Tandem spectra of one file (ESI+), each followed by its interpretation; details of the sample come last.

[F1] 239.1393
89.0598 = 251
119.0857 = 38 = C9H11+
133.0861 = 92
133.1012 = 41 = C10H13+
137.0597 = 35 = C8H9O2+
147.1002 = 61
151.1233 = 48 = C9H15N2+
161.0964 = 38 = C11H13O+
175.1238 = 146 = C11H15N2+
179.0456 = 32
179.1071 = 38 = C11H15O2+
193.1048 = 104
193.1348 = 137
194.0813 = 33 = C10H12NO3+
211.1443 = 110 = C11H19N2O2+
221.0938 = 78
221.1308 = 158
239.1396 = 999 = precursor
ID: Ion formula probably C12H19N2O3+. Estimated probability 0.89. Elutes at 2.0 min.

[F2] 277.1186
95.0732 = 25
138.0549 = 38 = C7H8NO2+
139.0582 = 47
161.0963 = 212 = C11H13O+
163.0756 = 29 = C10H11O2+
165.0550 = 39 = C9H9O3+
175.1118 = 72 = C12H15O+
179.1069 = 77 = C11H15O2+
203.1066 = 148 = C13H15O2+
219.1387 = 28
221.1174 = 121 = C13H17O3+
231.1158 = 53
232.1340 = 31
233.1283 = 46 = C13H17N2O2+
235.1698 = 263
259.1081 = 154 = C14H15N2O3+
260.1281 = 40
277.1197 = 999 = precursor
ID: Ion formula probably C14H17N2O4+. Estimated probability 0.57. Elutes at 1.3 min.
Ranked candidates for C14H16N2O4 [M+H]+: O=C(O)CCC1NC(=O)N(CCc2ccccc2)C1=O, p=10%; other, p=90%

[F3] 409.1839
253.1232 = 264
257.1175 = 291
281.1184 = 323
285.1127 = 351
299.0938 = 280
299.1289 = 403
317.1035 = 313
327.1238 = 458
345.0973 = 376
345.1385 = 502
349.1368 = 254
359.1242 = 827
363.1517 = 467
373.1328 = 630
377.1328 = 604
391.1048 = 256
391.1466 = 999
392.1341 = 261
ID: Unknown. Elutes at 3.6 min.

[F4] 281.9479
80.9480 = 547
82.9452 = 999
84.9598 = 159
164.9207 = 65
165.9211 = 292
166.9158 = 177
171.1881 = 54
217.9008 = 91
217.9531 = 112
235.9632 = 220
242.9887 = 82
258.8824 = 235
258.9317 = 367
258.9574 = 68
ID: Reads as inorganic or metal-containing ion. Estimated probability 0.80. Elutes at 0.6 min.

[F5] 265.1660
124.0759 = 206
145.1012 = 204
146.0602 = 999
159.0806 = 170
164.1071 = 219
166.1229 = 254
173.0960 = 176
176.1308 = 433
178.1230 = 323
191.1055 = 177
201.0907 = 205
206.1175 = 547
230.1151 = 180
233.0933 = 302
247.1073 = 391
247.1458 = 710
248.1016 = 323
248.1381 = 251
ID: By mass alone: 166.1229 C10H16NO+, 164.1071 C10H14NO+, 145.1012 C11H13+, 124.0759 C7H10NO+. Elutes at 3.4 min.

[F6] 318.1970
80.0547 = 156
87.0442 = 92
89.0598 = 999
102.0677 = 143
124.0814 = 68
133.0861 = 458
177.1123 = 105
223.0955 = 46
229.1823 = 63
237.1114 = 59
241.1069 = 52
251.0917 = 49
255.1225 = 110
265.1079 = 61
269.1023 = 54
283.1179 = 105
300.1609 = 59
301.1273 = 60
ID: By mass alone: 89.0598 C4H9O2+, 87.0442 C4H7O2+. Elutes at 4.7 min.

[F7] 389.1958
107.0854 = 66 = C8H11+
109.0649 = 67 = C7H9O+
119.0856 = 69 = C9H11+
123.0805 = 62 = C8H11O+
149.0235 = 999 = C8H5O3+
157.1014 = 63 = C12H13+
161.0961 = 62 = C11H13O+
167.0341 = 96 = C8H7O4+
225.1280 = 67 = C16H17O+
267.1382 = 75 = C18H19O2+
285.1489 = 74 = C18H21O3+
313.1442 = 74 = C19H21O4+
327.1590 = 114 = C20H23O4+
331.1544 = 77 = C19H23O5+
345.1696 = 93 = C20H25O5+
355.1526 = 75
373.1646 = 158 = C21H25O6+
373.2022 = 97
ID: C22H29O6+; most likely C22H28O6 as [M+H]+. No structure assigned. Estimated probability 0.81. Elutes at 6.7 min.

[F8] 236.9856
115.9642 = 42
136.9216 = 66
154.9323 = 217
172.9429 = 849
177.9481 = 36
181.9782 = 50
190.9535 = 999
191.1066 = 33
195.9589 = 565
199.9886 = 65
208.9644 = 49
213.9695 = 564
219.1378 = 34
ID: Reads as inorganic or metal-containing ion. Estimated probability 0.80. Elutes at 0.8 min.

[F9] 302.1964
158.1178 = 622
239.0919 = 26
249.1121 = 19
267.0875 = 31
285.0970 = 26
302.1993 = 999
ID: By mass alone: 158.1178 C8H16NO2+. Candidate ion formulas, none certain: C15H28NO5+ 0.32. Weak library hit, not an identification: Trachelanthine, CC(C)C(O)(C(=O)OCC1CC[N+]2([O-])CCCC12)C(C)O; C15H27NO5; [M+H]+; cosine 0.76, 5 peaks. Elutes at 3.2 min.

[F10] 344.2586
89.0599 = 24
98.9842 = 30
123.0806 = 14 = C8H11O+
133.0865 = 14
137.0962 = 27 = C9H13O+
143.0106 = 17
165.0912 = 140 = C10H13O2+
179.1067 = 22 = C11H15O2+
185.0962 = 60 = C13H13O+
202.1222 = 15 = C13H16NO+
207.1018 = 147
214.1592 = 53 = C15H20N+
225.1123 = 66
229.1827 = 78 = C16H23N+•
244.1029 = 14
309.1690 = 15
327.1434 = 14
344.2587 = 999 = precursor
ID: C22H34NO2+; most likely C22H33NO2 as [M+H]+. No structure assigned. Estimated probability 0.80. Elutes at 8.1 min.

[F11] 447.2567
83.0494 = 25 = C5H7O+
95.0492 = 23 = C6H7O+
107.0855 = 23 = C8H11+
109.0650 = 28 = C7H9O+
119.0855 = 22 = C9H11+
135.0805 = 24 = C9H11O+
145.1013 = 23 = C11H13+
157.1015 = 25 = C12H13+
161.0959 = 20 = C11H13O+
173.0964 = 20 = C12H13O+
177.0912 = 21 = C11H13O2+
323.1083 = 31
337.1796 = 19
365.1741 = 20
383.1893 = 30
429.1483 = 21
429.1941 = 36
447.2565 = 999 = precursor
ID: C20H40NaO9+; most likely C20H40O9 as [M+Na]+. No structure assigned. Likely class: Fatty Acyls. Another ion of the same compound would help confirm this. Estimated probability 0.93. Elutes at 6.2 min.

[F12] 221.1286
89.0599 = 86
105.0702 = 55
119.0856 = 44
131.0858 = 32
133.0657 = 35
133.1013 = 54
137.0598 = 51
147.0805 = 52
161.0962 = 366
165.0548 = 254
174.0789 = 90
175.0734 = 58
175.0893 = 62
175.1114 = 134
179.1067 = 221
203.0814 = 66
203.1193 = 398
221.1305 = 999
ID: Precursor loses H2O to 203.1193. By mass alone: 137.0598 C8H9O2+, 133.1013 C10H13+, 131.0858 C10H11+, 119.0856 C9H11+, 105.0702 C8H9+, 89.0599 C4H9O2+. Elutes at 3.3 min.

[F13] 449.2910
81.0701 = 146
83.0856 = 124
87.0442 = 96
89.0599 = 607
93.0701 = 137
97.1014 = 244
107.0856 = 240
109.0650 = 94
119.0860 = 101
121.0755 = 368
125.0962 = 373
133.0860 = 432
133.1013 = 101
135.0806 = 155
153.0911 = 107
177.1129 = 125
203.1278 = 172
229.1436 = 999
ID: By mass alone: 153.0911 C9H13O2+, 135.0806 C9H11O+, 133.1013 C10H13+, 133.0860 C6H13O3+, 125.0962 C8H13O+, 119.0860 C9H11+, 109.0650 C7H9O+, 107.0856 C8H11+, 97.1014 C7H13+, 93.0701 C7H9+, 89.0599 C4H9O2+, 87.0442 C4H7O2+, 83.0856 C6H11+, 81.0701 C6H9+. Candidate ion formulas, none certain: C26H41O6+ 0.42. Elutes at 8.3 min.

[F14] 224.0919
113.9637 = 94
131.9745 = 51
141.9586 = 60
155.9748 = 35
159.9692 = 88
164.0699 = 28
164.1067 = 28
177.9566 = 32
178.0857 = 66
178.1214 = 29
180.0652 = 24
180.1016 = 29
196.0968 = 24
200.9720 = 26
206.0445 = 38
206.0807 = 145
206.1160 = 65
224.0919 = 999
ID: Ion formula probably C11H14NO4+. Elutes at 2.2 min.

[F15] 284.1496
89.0599 = 59 = C4H9O2+
111.0442 = 52 = C6H7O2+
112.0475 = 115
124.0758 = 30 = C7H10NO+
127.0389 = 20 = C6H7O3+
133.0861 = 45 = C6H13O3+
152.0706 = 30 = C8H10NO2+
178.0864 = 22 = C10H12NO2+
224.1278 = 37 = C12H18NO3+
238.0703 = 18
238.1443 = 24 = C13H20NO3+
239.1488 = 70
248.1050 = 60 = C14H16O4+•
266.0661 = 31
266.1057 = 32
266.1397 = 74 = C14H20NO4+
267.0989 = 23
284.1499 = 999 = precursor
ID: The ion is C14H22NO5+. Another ion of the same compound would help confirm this. Estimated probability 0.93. Elutes at 1.1 min.

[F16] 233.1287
85.0286 = 19 = C4H5O2+
86.0319 = 9
95.0493 = 12 = C6H7O+
105.0700 = 11 = C8H9+
119.0856 = 8 = C9H11+
131.0855 = 8 = C10H11+
145.1011 = 10 = C11H13+
159.0808 = 8 = C11H11O+
159.1168 = 17 = C12H15+
173.0962 = 10 = C12H13O+
187.1237 = 100 = C12H15N2+
188.1072 = 9 = C12H14NO+
189.1389 = 34 = C12H17N2+
205.1337 = 12 = C12H17N2O+
215.0456 = 133
215.1182 = 27 = C13H15N2O+
216.0300 = 11
233.1290 = 999 = precursor
ID: C13H17N2O2+; most likely C13H16N2O2 as [M+H]+. No structure assigned. Estimated probability 0.74. Elutes at 2.0 min.

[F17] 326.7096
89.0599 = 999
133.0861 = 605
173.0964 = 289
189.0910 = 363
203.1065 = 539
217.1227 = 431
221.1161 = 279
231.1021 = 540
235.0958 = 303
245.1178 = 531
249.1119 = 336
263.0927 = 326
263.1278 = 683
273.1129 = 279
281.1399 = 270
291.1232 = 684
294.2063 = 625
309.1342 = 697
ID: By mass alone: 89.0599 C4H9O2+. Elutes at 4.8 min.

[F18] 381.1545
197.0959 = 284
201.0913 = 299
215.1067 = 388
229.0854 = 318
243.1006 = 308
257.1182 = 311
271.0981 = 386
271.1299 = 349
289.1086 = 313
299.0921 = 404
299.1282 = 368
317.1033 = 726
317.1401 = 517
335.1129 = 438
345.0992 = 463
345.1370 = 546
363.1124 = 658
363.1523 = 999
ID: Precursor loses C2H6O to 335.1129, C6H12O6 to 201.0913. Elutes at 3.6 min.

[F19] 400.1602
201.0912 = 253 = C13H13O2+
217.0861 = 235 = C13H13O3+
259.0974 = 289 = C15H15O4+
273.1127 = 326 = C16H17O4+
301.1071 = 453 = C17H17O5+
319.0812 = 297 = C16H15O7+
319.1187 = 572 = C17H19O6+
329.1025 = 341 = C18H17O6+
336.1094 = 349
337.1299 = 366
347.0753 = 285
347.1136 = 685 = C18H19O7+
364.0993 = 280
365.0802 = 459
365.1260 = 999
382.1148 = 429
382.1572 = 270
383.1378 = 621
ID: C18H26NO9+; most likely C18H22O9 as [M+NH4]+. No structure assigned. Estimated probability 0.96. Elutes at 3.0 min.

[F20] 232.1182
80.0498 = 307 = C5H6N+
84.0448 = 182 = C4H6NO+
102.0552 = 288 = C4H8NO2+
108.0810 = 175 = C7H10N+
109.0648 = 304 = C7H9O+
126.0552 = 288 = C6H8NO2+
126.0914 = 297 = C7H12NO+
127.0755 = 278 = C7H11O2+
136.0760 = 222 = C8H10NO+
138.0550 = 481 = C7H8NO2+
143.0709 = 219 = C7H11O3+
154.0865 = 865 = C8H12NO2+
155.0703 = 276 = C8H11O3+
172.0971 = 999 = C8H14NO3+
190.1083 = 242 = C8H16NO4+
196.0965 = 194 = C10H14NO3+
214.1077 = 359 = C10H16NO4+
232.1158 = 352 = precursor
ID: C10H18NO5+; most likely C10H17NO5 as [M+H]+. No structure assigned. Estimated probability 0.88. Elutes at 1.6 min.

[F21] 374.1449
100.0759 = 285
112.0758 = 225
174.0767 = 219 = C7H12NO4+
184.0970 = 286 = C9H14NO3+
247.0965 = 182 = C14H15O4+
247.1334 = 186 = C15H19O3+
265.1439 = 320 = C15H21O4+
267.1345 = 335
275.0919 = 255 = C15H15O5+
283.1541 = 357 = C15H23O5+
293.1024 = 459 = C15H17O6+
311.1134 = 274 = C15H19O7+
311.1497 = 444
313.1400 = 999
321.0971 = 489 = C16H17O7+
321.1333 = 182
339.1078 = 616 = C16H19O8+
357.1143 = 286
ID: The ion is C16H24NO9+. Estimated probability 0.99. Elutes at 2.7 min.

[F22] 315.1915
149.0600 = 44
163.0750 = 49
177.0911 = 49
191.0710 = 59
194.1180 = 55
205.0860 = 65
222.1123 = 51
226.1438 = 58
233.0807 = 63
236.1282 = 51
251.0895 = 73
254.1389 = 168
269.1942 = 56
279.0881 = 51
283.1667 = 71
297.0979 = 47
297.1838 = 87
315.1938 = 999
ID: Unknown. Elutes at 3.3 min.

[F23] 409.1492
109.0650 = 277 = C7H9O+
175.0079 = 546 = C2H7O9+
215.1068 = 306 = C14H15O2+
285.1127 = 304 = C17H17O4+
285.1487 = 292 = C18H21O3+
299.1283 = 422 = C18H19O4+
313.1442 = 277 = C19H21O4+
327.1230 = 283 = C19H19O5+
327.1600 = 452
331.1194 = 295
345.1338 = 373 = C19H21O6+
345.1708 = 463
363.1414 = 324
373.1221 = 295
373.1679 = 380
391.1394 = 439 = C20H23O8+
391.1819 = 477
409.1477 = 999 = precursor
ID: C20H25O9+; most likely C20H24O9 as [M+H]+. No structure assigned. Estimated probability 0.76. Elutes at 5.4 min.

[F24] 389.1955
85.0649 = 67 = C5H9O+
107.0858 = 68 = C8H11+
109.0649 = 55 = C7H9O+
119.0857 = 60 = C9H11+
123.0803 = 52 = C8H11O+
133.1013 = 62 = C10H13+
149.0235 = 999 = C8H5O3+
157.1012 = 63 = C12H13+
167.0341 = 88 = C8H7O4+
173.0958 = 52 = C12H13O+
285.1489 = 70 = C18H21O3+
313.1439 = 68 = C19H21O4+
327.1595 = 71 = C20H23O4+
327.1963 = 84 = C21H27O3+
345.1703 = 66 = C20H25O5+
355.1915 = 75
373.1637 = 102
373.2026 = 100
ID: C22H29O6+; most likely C22H28O6 as [M+H]+. No structure assigned. Estimated probability 0.70. Elutes at 7.3 min.

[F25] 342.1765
83.0494 = 302 = C5H7O+
85.0287 = 236 = C4H5O2+
87.0444 = 103 = C4H7O2+
97.0286 = 84 = C5H5O2+
99.0442 = 60 = C5H7O2+
111.0441 = 210 = C6H7O2+
115.0392 = 58 = C5H7O3+
127.0393 = 95 = C6H7O3+
129.0547 = 999 = C6H9O3+
140.1076 = 55 = C8H14NO+
145.0499 = 55 = C6H9O4+
147.0650 = 157 = C6H11O4+
221.0337 = 89
239.0441 = 95
244.9635 = 60
300.9898 = 235
319.0010 = 566
324.1118 = 57
ID: Ion formula probably C13H28NO9+. Another ion of the same compound would help confirm this. Estimated probability 0.81. Elutes at 0.9 min.

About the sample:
Source given for the study: environmental samples
Mass spectrometer: Q Exactive
Study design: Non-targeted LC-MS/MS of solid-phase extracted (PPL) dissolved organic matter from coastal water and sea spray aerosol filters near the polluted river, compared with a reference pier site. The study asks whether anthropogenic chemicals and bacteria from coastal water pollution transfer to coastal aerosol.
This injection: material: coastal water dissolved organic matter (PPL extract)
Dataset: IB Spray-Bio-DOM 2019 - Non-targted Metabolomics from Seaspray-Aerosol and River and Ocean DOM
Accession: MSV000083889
